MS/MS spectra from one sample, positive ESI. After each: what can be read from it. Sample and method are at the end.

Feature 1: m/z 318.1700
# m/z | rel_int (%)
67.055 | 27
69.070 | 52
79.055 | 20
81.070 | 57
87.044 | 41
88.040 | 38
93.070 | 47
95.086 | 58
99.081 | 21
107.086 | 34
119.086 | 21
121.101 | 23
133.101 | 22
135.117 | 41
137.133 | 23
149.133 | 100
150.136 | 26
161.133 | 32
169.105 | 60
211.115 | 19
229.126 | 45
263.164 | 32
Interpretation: Low-mass fragments fit 161.133 C12H17+, 149.133 C11H17+, 137.133 C10H17+, 135.117 C10H15+, 119.086 C9H11+, 107.086 C8H11+, 95.086 C7H11+, 93.070 C7H9+, 88.040 C3H6NO2+, 87.044 C4H7O2+, 81.070 C6H9+, 79.055 C6H7+, 69.070 C5H9+, 67.055 C5H7+. It comes off at 3.7 min.

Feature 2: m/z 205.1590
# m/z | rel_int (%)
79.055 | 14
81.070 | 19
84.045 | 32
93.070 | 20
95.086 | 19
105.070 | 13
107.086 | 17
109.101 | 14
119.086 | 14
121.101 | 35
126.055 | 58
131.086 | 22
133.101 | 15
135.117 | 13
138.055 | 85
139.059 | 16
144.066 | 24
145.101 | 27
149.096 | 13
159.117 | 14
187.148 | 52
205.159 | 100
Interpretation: The ion is C14H21O+. It comes off at 3.7 min.
Peak assignments: 79.055: C6H7+; 81.070: C6H9+; 93.070: C7H9+; 95.086: C7H11+; 105.070: C8H9+; 107.086: C8H11+ (loss of C6H10O); 109.101: C8H13+ (loss of C6H8O); 119.086: C9H11+ (loss of C5H10O); 131.086: C10H11+ (loss of C4H10O); 135.117: C10H15+ (loss of C4H6O); 145.101: C11H13+ (loss of C3H8O); 149.096: C10H13O+ (loss of C4H8); 159.117: C12H15+ (loss of C2H6O); 187.148: C14H19+ (loss of H2O); 205.159: precursor

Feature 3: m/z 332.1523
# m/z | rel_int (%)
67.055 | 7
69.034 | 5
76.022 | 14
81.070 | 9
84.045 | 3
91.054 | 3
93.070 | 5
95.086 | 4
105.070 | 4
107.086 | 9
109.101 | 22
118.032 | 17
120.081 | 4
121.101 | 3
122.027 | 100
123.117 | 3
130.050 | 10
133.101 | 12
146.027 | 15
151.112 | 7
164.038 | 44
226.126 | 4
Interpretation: Ion C15H26NO5S+, likely [M+H]+ of C15H25NO5S; structure open. Likely class: Carboxylic acids and derivatives. A better scan would help confirm this. It comes off at 3.7 min.
Peak assignments: 67.055: C5H7+; 69.034: C4H5O+; 76.022: C2H6NS+; 81.070: C6H9+; 93.070: C7H9+; 95.086: C7H11+; 105.070: C8H9+; 107.086: C8H11+; 109.101: C8H13+; 118.032: C4H8NOS+; 120.081: C8H10N+; 122.027: C3H8NO2S+; 130.050: C5H8NO3+; 146.027: C5H8NO2S+; 151.112: C10H15O+; 164.038: C5H10NO3S+

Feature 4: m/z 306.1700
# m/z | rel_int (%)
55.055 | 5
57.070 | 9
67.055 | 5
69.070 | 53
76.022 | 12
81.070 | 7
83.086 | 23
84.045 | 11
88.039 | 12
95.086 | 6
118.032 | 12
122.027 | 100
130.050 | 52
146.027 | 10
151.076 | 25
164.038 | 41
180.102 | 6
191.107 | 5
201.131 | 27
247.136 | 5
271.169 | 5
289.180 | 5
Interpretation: Low-mass fragments fit 130.050 C5H8NO3+, 95.086 C7H11+, 88.039 C3H6NO2+, 84.045 C4H6NO+, 83.086 C6H11+, 81.070 C6H9+, 69.070 C5H9+, 57.070 C4H9+, 55.055 C4H7+. It comes off at 3.7 min.

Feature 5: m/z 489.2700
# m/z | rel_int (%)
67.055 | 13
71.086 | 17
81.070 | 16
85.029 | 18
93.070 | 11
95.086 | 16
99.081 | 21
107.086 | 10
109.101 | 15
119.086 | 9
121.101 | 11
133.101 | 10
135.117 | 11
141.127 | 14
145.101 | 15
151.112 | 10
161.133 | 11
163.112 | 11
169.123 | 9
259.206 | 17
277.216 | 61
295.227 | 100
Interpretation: Best ion formula, uncertain: C24H41O10+. Another ion of the same compound would help confirm this. It comes off at 3.7 min.
Peak assignments: 67.055: C5H7+; 71.086: C5H11+; 81.070: C6H9+; 85.029: C4H5O2+; 93.070: C7H9+; 95.086: C7H11+; 99.081: C6H11O+; 107.086: C8H11+; 109.101: C8H13+; 119.086: C9H11+; 135.117: C10H15+; 141.127: C9H17O+; 145.101: C11H13+; 151.112: C10H15O+; 161.133: C12H17+; 163.112: C11H15O+; 169.123: C10H17O2+; 259.206: C18H27O+; 277.216: C18H29O2+; 295.227: C18H31O3+

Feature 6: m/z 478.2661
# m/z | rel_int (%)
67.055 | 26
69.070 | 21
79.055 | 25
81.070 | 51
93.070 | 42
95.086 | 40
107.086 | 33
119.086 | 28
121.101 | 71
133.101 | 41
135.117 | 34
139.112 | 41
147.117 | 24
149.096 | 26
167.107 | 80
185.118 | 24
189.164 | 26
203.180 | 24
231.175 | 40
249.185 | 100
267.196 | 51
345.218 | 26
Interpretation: Ion C22H40NO10+, likely [M+NH4]+ of C22H36O10; structure open. A better scan would help confirm this. It comes off at 3.6 min.
Peak assignments: 67.055: C5H7+; 69.070: C5H9+; 79.055: C6H7+; 81.070: C6H9+; 93.070: C7H9+; 95.086: C7H11+; 107.086: C8H11+; 119.086: C9H11+; 135.117: C10H15+; 139.112: C9H15O+; 147.117: C11H15+; 149.096: C10H13O+; 167.107: C10H15O2+; 185.118: C10H17O3+; 189.164: C14H21+; 203.180: C15H23+; 231.175: C16H23O+; 249.185: C16H25O2+; 267.196: C16H27O3+

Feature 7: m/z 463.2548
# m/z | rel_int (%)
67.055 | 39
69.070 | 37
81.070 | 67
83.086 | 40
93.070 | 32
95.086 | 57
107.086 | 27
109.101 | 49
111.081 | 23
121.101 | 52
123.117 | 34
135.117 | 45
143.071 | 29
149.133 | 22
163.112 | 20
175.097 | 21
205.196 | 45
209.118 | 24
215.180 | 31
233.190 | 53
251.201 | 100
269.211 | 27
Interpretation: Best ion formula, uncertain: C22H39O10+. It comes off at 3.8 min.
Peak assignments: 67.055: C5H7+; 69.070: C5H9+; 81.070: C6H9+; 83.086: C6H11+; 93.070: C7H9+; 95.086: C7H11+; 107.086: C8H11+; 109.101: C8H13+; 111.081: C7H11O+; 123.117: C9H15+; 135.117: C10H15+; 143.071: C7H11O3+; 149.133: C11H17+; 163.112: C11H15O+; 175.097: C8H15O4+; 205.196: C15H25+; 209.118: C12H17O3+; 215.180: C16H23+; 233.190: C16H25O+; 251.201: C16H27O2+; 269.211: C16H29O3+

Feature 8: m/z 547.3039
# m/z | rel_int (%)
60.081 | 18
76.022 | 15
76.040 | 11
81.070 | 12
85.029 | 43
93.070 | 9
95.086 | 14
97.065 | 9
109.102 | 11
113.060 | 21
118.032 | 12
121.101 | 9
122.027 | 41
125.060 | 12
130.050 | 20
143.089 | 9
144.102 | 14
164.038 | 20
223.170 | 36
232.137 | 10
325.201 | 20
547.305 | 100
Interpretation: Ion C26H47N2O8S+, likely [M+NH4]+ of C26H43NO8S; structure open. A better scan would help confirm this. It comes off at 3.7 min.
Peak assignments: 60.081: C3H10N+; 76.022: C2H6NS+; 76.040: C2H6NO2+; 81.070: C6H9+; 85.029: C4H5O2+; 93.070: C7H9+; 95.086: C7H11+; 97.065: C6H9O+; 109.102: C8H13+; 113.060: C6H9O2+; 118.032: C4H8NOS+; 122.027: C3H8NO2S+; 125.060: C7H9O2+; 130.050: C5H8NO3+; 143.089: C8H15S+; 144.102: C7H14NO2+; 164.038: C5H10NO3S+; 223.170: C14H23O2+; 232.137: C11H22NO2S+; 325.201: C18H29O5+; 547.305: precursor
Ranked candidates for C26H43NO8S [M+NH4]+: 17% CC(CCC(=O)NCC(=O)O)C1CCC2C3C(O)CC4CC(OS(=O)(=O)O)CCC4(C)C3CCC12C; 4% glycodeoxycholic acid 3-sulfate, CC(CCC(=O)NCC(=O)O)C1CCC2C3CCC4CC(OS(=O)(=O)O)CCC4(C)C3CC(O)C12C; 3% glycochenodeoxycholic acid 7-sulfate, CC(CCC(=O)NCC(=O)O)C1CCC2C3C(OS(=O)(=O)O)CC4CC(O)CCC4(C)C3CCC12C; 76% something else

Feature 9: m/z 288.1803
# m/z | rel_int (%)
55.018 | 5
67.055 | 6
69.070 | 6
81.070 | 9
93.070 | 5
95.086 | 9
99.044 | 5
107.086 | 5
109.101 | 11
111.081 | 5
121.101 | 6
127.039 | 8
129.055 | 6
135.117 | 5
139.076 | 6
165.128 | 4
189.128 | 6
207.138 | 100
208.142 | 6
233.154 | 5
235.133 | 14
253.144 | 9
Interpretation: Best ion formula, uncertain: C14H26NO5+. It comes off at 3.8 min.
Peak assignments: 55.018: C3H3O+; 67.055: C5H7+; 69.070: C5H9+; 81.070: C6H9+; 93.070: C7H9+; 95.086: C7H11+; 99.044: C5H7O2+; 107.086: C8H11+; 109.101: C8H13+; 111.081: C7H11O+; 127.039: C6H7O3+; 129.055: C6H9O3+; 135.117: C10H15+; 139.076: C8H11O2+; 165.128: C11H17O+; 189.128: C13H17O+ (loss of CH9NO4); 207.138: C13H19O2+ (loss of CH7NO3); 235.133: C14H19O3+ (loss of 2 H2O + NH3); 253.144: C14H21O4+ (loss of H2O + NH3)

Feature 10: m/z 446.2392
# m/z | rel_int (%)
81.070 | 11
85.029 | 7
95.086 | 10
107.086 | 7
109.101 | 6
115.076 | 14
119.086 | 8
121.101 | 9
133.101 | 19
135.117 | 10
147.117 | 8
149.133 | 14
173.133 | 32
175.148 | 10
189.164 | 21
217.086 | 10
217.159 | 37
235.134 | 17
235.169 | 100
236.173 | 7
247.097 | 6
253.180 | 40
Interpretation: Best ion formula, uncertain: C21H36NO9+. It comes off at 3.7 min.
Peak assignments: 81.070: C6H9+; 85.029: C4H5O2+; 95.086: C7H11+; 107.086: C8H11+; 109.101: C8H13+; 115.076: C6H11O2+; 119.086: C9H11+; 135.117: C10H15+; 147.117: C11H15+; 149.133: C11H17+; 173.133: C13H17+; 175.148: C13H19+; 189.164: C14H21+; 217.086: C13H13O3+; 217.159: C15H21O+; 235.134: C14H19O3+; 235.169: C15H23O2+; 253.180: C15H25O3+

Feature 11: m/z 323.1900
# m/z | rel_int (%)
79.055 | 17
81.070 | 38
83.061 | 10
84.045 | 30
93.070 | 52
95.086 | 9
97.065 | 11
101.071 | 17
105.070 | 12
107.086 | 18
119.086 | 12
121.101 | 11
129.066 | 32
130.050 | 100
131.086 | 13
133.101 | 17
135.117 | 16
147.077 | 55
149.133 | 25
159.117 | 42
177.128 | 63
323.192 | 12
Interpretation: Low-mass fragments fit 159.117 C12H15+, 149.133 C11H17+, 135.117 C10H15+, 131.086 C10H11+, 119.086 C9H11+, 107.086 C8H11+, 105.070 C8H9+, 101.071 C4H9N2O+, 95.086 C7H11+, 93.070 C7H9+, 84.045 C4H6NO+, 83.061 C4H7N2+, 81.070 C6H9+, 79.055 C6H7+. It comes off at 3.6 min.

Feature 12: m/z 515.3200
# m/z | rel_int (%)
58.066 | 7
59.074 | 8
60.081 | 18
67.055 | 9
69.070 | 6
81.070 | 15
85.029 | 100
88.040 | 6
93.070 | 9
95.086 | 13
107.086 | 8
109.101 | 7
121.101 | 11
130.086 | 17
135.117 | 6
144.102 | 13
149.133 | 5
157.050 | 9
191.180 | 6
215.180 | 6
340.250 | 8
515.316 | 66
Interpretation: Low-mass fragments fit 149.133 C11H17+, 135.117 C10H15+, 109.101 C8H13+, 107.086 C8H11+, 95.086 C7H11+, 93.070 C7H9+, 88.040 C3H6NO2+, 85.029 C4H5O2+, 81.070 C6H9+, 69.070 C5H9+, 67.055 C5H7+, 60.081 C3H10N+, 58.066 C3H8N+. It comes off at 3.7 min.

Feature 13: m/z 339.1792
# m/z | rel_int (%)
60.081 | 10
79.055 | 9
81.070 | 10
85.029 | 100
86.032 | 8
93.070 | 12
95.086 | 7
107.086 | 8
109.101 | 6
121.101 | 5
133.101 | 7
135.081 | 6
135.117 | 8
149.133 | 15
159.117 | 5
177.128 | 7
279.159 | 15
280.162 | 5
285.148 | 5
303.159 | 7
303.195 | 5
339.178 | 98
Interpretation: Best ion formula, uncertain: C16H28NaO6+. It comes off at 3.6 min.
Peak assignments: 79.055: C6H7+; 81.070: C6H9+; 85.029: C4H5O2+; 93.070: C7H9+; 95.086: C7H11+; 107.086: C8H11+; 109.101: C8H13+; 135.081: C9H11O+; 135.117: C10H15+; 149.133: C11H17+; 159.117: C12H15+; 177.128: C12H17O+; 339.178: precursor

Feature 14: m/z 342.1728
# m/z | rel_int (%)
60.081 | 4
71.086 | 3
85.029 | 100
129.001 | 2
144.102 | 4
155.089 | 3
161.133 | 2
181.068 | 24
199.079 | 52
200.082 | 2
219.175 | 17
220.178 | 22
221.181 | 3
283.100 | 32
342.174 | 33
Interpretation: Losses from the precursor: C3H9N to 283.100. Low-mass fragments fit 85.029 C4H5O2+. Ranked ion formulas (unconfirmed): C17H28NO4S+ (score 0.28, explains 84%). It comes off at 3.8 min.

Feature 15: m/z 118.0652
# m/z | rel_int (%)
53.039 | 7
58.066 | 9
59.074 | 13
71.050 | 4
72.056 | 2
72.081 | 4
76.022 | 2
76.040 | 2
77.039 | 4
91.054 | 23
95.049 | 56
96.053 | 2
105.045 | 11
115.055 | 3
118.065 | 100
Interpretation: The ion is C8H8N+. It comes off at 3.7 min.

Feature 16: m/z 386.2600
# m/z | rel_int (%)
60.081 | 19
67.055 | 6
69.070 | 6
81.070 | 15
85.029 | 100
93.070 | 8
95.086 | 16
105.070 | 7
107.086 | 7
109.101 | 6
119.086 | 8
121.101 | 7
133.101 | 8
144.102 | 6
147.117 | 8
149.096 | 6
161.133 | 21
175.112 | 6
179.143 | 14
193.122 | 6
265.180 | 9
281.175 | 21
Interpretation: Low-mass fragments fit 161.133 C12H17+, 147.117 C11H15+, 119.086 C9H11+, 109.101 C8H13+, 107.086 C8H11+, 105.070 C8H9+, 95.086 C7H11+, 93.070 C7H9+, 85.029 C4H5O2+, 81.070 C6H9+, 69.070 C5H9+, 67.055 C5H7+, 60.081 C3H10N+. It comes off at 3.6 min.

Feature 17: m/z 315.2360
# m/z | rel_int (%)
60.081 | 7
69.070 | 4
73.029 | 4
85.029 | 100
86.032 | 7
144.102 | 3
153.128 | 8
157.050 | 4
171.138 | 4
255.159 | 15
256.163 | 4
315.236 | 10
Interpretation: The ion is C17H32NO4+. The selected precursor is its M+1 isotope peak. It comes off at 3.7 min.

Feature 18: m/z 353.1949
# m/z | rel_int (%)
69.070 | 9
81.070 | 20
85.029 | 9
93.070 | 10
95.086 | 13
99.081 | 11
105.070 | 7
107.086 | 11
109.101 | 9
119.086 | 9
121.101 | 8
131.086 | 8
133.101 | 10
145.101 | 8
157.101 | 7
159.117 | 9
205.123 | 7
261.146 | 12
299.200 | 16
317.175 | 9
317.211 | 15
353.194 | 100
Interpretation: The ion is C19H29O6+. A better scan would help confirm this. It comes off at 3.7 min.
Peak assignments: 69.070: C5H9+; 81.070: C6H9+; 85.029: C4H5O2+; 93.070: C7H9+; 95.086: C7H11+; 99.081: C6H11O+; 105.070: C8H9+; 107.086: C8H11+; 109.101: C8H13+; 119.086: C9H11+; 131.086: C10H11+; 145.101: C11H13+; 157.101: C12H13+; 159.117: C12H15+; 205.123: C13H17O2+; 317.175: C19H25O4+ (loss of 2 H2O); 353.194: precursor

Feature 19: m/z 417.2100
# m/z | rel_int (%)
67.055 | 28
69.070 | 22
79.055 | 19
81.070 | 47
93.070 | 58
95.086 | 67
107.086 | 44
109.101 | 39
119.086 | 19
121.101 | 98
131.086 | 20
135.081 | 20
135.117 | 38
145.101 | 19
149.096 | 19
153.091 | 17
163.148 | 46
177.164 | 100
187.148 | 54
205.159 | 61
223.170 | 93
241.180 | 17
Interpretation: Best ion formula, uncertain: C20H33O9+. It comes off at 3.7 min.
Peak assignments: 67.055: C5H7+; 69.070: C5H9+; 79.055: C6H7+; 81.070: C6H9+; 93.070: C7H9+; 95.086: C7H11+; 107.086: C8H11+; 109.101: C8H13+; 119.086: C9H11+; 131.086: C10H11+; 135.081: C9H11O+; 135.117: C10H15+; 145.101: C11H13+; 149.096: C10H13O+; 153.091: C9H13O2+; 163.148: C12H19+; 177.164: C13H21+; 187.148: C14H19+; 205.159: C14H21O+; 223.170: C14H23O2+; 241.180: C14H25O3+

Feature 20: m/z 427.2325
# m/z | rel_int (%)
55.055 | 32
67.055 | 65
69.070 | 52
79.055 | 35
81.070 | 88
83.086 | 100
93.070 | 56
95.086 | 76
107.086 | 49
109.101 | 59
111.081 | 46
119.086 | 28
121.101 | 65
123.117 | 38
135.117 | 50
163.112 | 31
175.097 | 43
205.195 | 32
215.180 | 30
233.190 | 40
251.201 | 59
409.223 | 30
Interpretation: Ion C20H36NaO8+, likely [M+Na]+ of C20H36O8; structure open. A better scan would help confirm this. It comes off at 3.8 min.
Peak assignments: 55.055: C4H7+; 67.055: C5H7+; 69.070: C5H9+; 79.055: C6H7+; 81.070: C6H9+; 83.086: C6H11+; 93.070: C7H9+; 95.086: C7H11+; 107.086: C8H11+; 109.101: C8H13+; 111.081: C7H11O+; 119.086: C9H11+; 123.117: C9H15+; 135.117: C10H15+; 163.112: C11H15O+; 175.097: C8H15O4+; 205.195: C15H25+; 215.180: C16H23+; 233.190: C16H25O+; 251.201: C16H27O2+; 409.223: C20H34NaO7+ (loss of H2O)

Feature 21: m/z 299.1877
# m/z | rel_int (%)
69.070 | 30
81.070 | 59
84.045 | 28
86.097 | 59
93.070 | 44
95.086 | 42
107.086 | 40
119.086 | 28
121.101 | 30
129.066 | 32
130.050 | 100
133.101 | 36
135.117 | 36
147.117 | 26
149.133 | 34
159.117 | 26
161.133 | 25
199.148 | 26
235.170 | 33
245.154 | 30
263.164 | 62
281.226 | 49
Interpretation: Low-mass fragments fit 161.133 C12H17+, 149.133 C11H17+, 147.117 C11H15+, 135.117 C10H15+, 119.086 C9H11+, 107.086 C8H11+, 95.086 C7H11+, 93.070 C7H9+, 86.097 C5H12N+, 84.045 C4H6NO+, 81.070 C6H9+, 69.070 C5H9+. It comes off at 3.7 min.

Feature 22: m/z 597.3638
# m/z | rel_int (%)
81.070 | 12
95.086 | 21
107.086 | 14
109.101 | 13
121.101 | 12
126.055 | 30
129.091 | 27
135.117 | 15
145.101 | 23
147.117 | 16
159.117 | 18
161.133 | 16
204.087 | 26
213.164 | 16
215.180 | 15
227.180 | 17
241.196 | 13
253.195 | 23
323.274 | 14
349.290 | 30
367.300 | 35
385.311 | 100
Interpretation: Best ion formula, uncertain: C32H53O10+. It comes off at 3.8 min.
Peak assignments: 81.070: C6H9+; 95.086: C7H11+; 107.086: C8H11+; 109.101: C8H13+; 129.091: C7H13O2+; 135.117: C10H15+; 145.101: C11H13+; 147.117: C11H15+; 159.117: C12H15+; 161.133: C12H17+; 213.164: C16H21+; 215.180: C16H23+; 227.180: C17H23+; 241.196: C18H25+; 253.195: C19H25+; 323.274: C24H35+; 367.300: C26H39O+; 385.311: C26H41O2+

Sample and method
Organism: Homo sapiens
Acquired on: Q Exactive
Study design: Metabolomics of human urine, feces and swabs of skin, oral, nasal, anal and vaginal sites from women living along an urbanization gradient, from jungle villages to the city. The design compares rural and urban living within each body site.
Sample metadata: extract: methanol; material: urine; method: C18 positive ESI, Q Exactive; clinical group: healthy
Data set: Amerindians UrbanizationGradient
Tags: feces, urine, skin, urban
